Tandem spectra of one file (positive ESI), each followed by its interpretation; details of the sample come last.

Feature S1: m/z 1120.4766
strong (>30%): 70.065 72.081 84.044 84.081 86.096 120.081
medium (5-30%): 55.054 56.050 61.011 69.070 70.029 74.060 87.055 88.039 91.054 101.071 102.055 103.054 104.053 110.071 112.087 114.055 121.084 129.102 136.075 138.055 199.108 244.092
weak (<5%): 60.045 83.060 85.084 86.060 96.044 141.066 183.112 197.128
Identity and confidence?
Low-mass fragments fit 138.055 C7H8NO2+, 136.075 C8H10NO+, 129.102 C6H13N2O+, 120.081 C8H10N+, 114.055 C5H8NO2+, 112.087 C5H10N3+, 110.071 C5H8N3+, 103.054 C8H7+, 102.055 C4H8NO2+, 101.071 C4H9N2O+, 91.054 C7H7+, 88.039 C3H6NO2+, 87.055 C3H7N2O+, 86.096 C5H12N+, 84.081 C5H10N+, 84.044 C4H6NO+, 74.060 C3H8NO+, 72.081 C4H10N+, 70.065 C4H8N+, 70.029 C3H4NO+, 69.070 C5H9+, 56.050 C3H6N+, 55.054 C4H7+. Often a marker: 136.075 (tyrosine immonium), 120.081 (phenylalanine immonium), 110.071 (histidine immonium); isomers are possible. RT = 5.2 min

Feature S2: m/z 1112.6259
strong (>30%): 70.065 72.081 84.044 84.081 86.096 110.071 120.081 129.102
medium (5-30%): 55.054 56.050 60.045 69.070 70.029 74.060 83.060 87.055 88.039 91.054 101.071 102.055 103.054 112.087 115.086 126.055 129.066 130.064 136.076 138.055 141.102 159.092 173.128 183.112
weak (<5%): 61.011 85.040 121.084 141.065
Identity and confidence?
Low-mass fragments fit 173.128 C8H17N2O2+, 159.092 C10H11N2+, 141.102 C7H13N2O+, 138.055 C7H8NO2+, 136.076 C8H10NO+, 130.064 C9H8N+, 129.102 C6H13N2O+, 129.066 C5H9N2O2+, 126.055 C6H8NO2+, 120.081 C8H10N+, 115.086 C5H11N2O+, 112.087 C5H10N3+, 110.071 C5H8N3+, 103.054 C8H7+, 102.055 C4H8NO2+, 101.071 C4H9N2O+, 91.054 C7H7+, 88.039 C3H6NO2+, 87.055 C3H7N2O+, 86.096 C5H12N+, 84.081 C5H10N+, 84.044 C4H6NO+, 83.060 C4H7N2+, 74.060 C3H8NO+, 72.081 C4H10N+, 70.065 C4H8N+, 70.029 C3H4NO+, 69.070 C5H9+, 60.045 C2H6NO+, 56.050 C3H6N+, 55.054 C4H7+. Often a marker: 136.076 (tyrosine immonium), 120.081 (phenylalanine immonium), 110.071 (histidine immonium); isomers are possible. RT = 5.2 min

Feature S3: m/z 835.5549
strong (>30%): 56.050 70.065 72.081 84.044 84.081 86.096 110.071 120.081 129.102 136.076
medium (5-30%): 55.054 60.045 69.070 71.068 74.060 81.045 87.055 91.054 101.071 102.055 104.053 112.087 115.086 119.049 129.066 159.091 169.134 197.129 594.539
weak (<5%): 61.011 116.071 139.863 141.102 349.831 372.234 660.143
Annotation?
Low-mass fragments fit 169.134 C9H17N2O+, 159.091 C10H11N2+, 136.076 C8H10NO+, 129.102 C6H13N2O+, 129.066 C5H9N2O2+, 120.081 C8H10N+, 115.086 C5H11N2O+, 112.087 C5H10N3+, 110.071 C5H8N3+, 102.055 C4H8NO2+, 101.071 C4H9N2O+, 91.054 C7H7+, 87.055 C3H7N2O+, 86.096 C5H12N+, 84.081 C5H10N+, 84.044 C4H6NO+, 81.045 C4H5N2+, 74.060 C3H8NO+, 72.081 C4H10N+, 70.065 C4H8N+, 69.070 C5H9+, 60.045 C2H6NO+, 56.050 C3H6N+, 55.054 C4H7+. Often a marker: 136.076 (tyrosine immonium), 120.081 (phenylalanine immonium), 110.071 (histidine immonium); isomers are possible. RT = 5.2 min

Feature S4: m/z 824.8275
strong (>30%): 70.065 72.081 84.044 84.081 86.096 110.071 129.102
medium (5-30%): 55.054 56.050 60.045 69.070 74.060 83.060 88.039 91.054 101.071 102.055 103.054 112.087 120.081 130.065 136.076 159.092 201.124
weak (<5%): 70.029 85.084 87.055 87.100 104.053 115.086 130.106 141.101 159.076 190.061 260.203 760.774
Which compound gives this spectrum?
Low-mass fragments fit 159.092 C10H11N2+, 136.076 C8H10NO+, 130.065 C9H8N+, 129.102 C6H13N2O+, 120.081 C8H10N+, 112.087 C5H10N3+, 110.071 C5H8N3+, 103.054 C8H7+, 102.055 C4H8NO2+, 101.071 C4H9N2O+, 91.054 C7H7+, 88.039 C3H6NO2+, 86.096 C5H12N+, 84.081 C5H10N+, 84.044 C4H6NO+, 83.060 C4H7N2+, 74.060 C3H8NO+, 72.081 C4H10N+, 70.065 C4H8N+, 69.070 C5H9+, 60.045 C2H6NO+, 56.050 C3H6N+, 55.054 C4H7+. Often a marker: 136.076 (tyrosine immonium), 120.081 (phenylalanine immonium), 110.071 (histidine immonium); isomers are possible. RT = 5.2 min

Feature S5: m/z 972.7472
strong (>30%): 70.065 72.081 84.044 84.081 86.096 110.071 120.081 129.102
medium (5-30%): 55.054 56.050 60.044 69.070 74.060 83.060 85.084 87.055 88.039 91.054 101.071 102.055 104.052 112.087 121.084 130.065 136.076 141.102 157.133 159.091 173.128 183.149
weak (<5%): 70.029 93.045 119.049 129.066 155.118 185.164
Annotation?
Low-mass fragments fit 173.128 C8H17N2O2+, 159.091 C10H11N2+, 141.102 C7H13N2O+, 136.076 C8H10NO+, 130.065 C9H8N+, 129.102 C6H13N2O+, 120.081 C8H10N+, 110.071 C5H8N3+, 102.055 C4H8NO2+, 101.071 C4H9N2O+, 91.054 C7H7+, 88.039 C3H6NO2+, 87.055 C3H7N2O+, 86.096 C5H12N+, 84.081 C5H10N+, 84.044 C4H6NO+, 83.060 C4H7N2+, 74.060 C3H8NO+, 72.081 C4H10N+, 70.065 C4H8N+, 69.070 C5H9+, 60.044 C2H6NO+, 56.050 C3H6N+, 55.054 C4H7+. Often a marker: 136.076 (tyrosine immonium), 120.081 (phenylalanine immonium), 110.071 (histidine immonium); isomers are possible. RT = 5.2 min

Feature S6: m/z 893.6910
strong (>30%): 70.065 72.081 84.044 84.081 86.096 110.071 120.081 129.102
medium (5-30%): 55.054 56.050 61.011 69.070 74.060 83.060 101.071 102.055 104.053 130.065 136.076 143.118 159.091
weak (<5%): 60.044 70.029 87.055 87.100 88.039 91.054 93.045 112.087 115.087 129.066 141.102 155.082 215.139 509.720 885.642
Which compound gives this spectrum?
Low-mass fragments fit 159.091 C10H11N2+, 143.118 C7H15N2O+, 136.076 C8H10NO+, 130.065 C9H8N+, 129.102 C6H13N2O+, 120.081 C8H10N+, 110.071 C5H8N3+, 102.055 C4H8NO2+, 101.071 C4H9N2O+, 86.096 C5H12N+, 84.081 C5H10N+, 84.044 C4H6NO+, 83.060 C4H7N2+, 74.060 C3H8NO+, 72.081 C4H10N+, 70.065 C4H8N+, 69.070 C5H9+, 56.050 C3H6N+, 55.054 C4H7+. Often a marker: 136.076 (tyrosine immonium), 120.081 (phenylalanine immonium), 110.071 (histidine immonium); isomers are possible. RT = 5.2 min

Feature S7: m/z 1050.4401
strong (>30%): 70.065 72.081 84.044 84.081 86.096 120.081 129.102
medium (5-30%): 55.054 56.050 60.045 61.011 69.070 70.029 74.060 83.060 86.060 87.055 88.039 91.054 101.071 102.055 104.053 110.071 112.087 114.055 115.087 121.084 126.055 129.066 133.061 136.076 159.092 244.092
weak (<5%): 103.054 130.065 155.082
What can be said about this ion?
Low-mass fragments fit 159.092 C10H11N2+, 136.076 C8H10NO+, 129.102 C6H13N2O+, 129.066 C5H9N2O2+, 126.055 C6H8NO2+, 120.081 C8H10N+, 115.087 C5H11N2O+, 114.055 C5H8NO2+, 112.087 C5H10N3+, 110.071 C5H8N3+, 102.055 C4H8NO2+, 101.071 C4H9N2O+, 91.054 C7H7+, 88.039 C3H6NO2+, 87.055 C3H7N2O+, 86.096 C5H12N+, 86.060 C4H8NO+, 84.081 C5H10N+, 84.044 C4H6NO+, 83.060 C4H7N2+, 74.060 C3H8NO+, 72.081 C4H10N+, 70.065 C4H8N+, 70.029 C3H4NO+, 69.070 C5H9+, 60.045 C2H6NO+, 56.050 C3H6N+, 55.054 C4H7+. Often a marker: 136.076 (tyrosine immonium), 120.081 (phenylalanine immonium), 110.071 (histidine immonium); isomers are possible. RT = 5.2 min

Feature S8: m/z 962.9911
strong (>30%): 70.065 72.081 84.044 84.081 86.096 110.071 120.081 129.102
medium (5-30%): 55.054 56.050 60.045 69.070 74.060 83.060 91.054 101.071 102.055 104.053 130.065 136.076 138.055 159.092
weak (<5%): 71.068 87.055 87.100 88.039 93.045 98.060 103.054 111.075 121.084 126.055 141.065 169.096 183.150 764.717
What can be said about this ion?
Low-mass fragments fit 159.092 C10H11N2+, 138.055 C7H8NO2+, 136.076 C8H10NO+, 130.065 C9H8N+, 129.102 C6H13N2O+, 120.081 C8H10N+, 110.071 C5H8N3+, 102.055 C4H8NO2+, 101.071 C4H9N2O+, 91.054 C7H7+, 86.096 C5H12N+, 84.081 C5H10N+, 84.044 C4H6NO+, 83.060 C4H7N2+, 74.060 C3H8NO+, 72.081 C4H10N+, 70.065 C4H8N+, 69.070 C5H9+, 60.045 C2H6NO+, 56.050 C3H6N+, 55.054 C4H7+. Often a marker: 136.076 (tyrosine immonium), 120.081 (phenylalanine immonium), 110.071 (histidine immonium); isomers are possible. RT = 5.2 min

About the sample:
Organism or sample type: Mus musculus
Instrument: Q Exactive
Title: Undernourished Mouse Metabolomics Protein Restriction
